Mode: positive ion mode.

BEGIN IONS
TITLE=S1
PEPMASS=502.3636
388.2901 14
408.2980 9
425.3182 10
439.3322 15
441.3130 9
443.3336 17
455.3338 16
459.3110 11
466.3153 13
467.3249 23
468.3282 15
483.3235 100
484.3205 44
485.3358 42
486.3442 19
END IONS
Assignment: Precursor loses NH3 to 485.3358, H2O + NH3 to 467.3249. It comes off at 4.8 min.

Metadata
Organism or sample type: Homo sapiens
Mass spectrometer: impact
Clinical group: ulcerative colitis
Treatment: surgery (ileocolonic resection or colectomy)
Material: feces
Dataset: SEED Grants - IBD Fecal
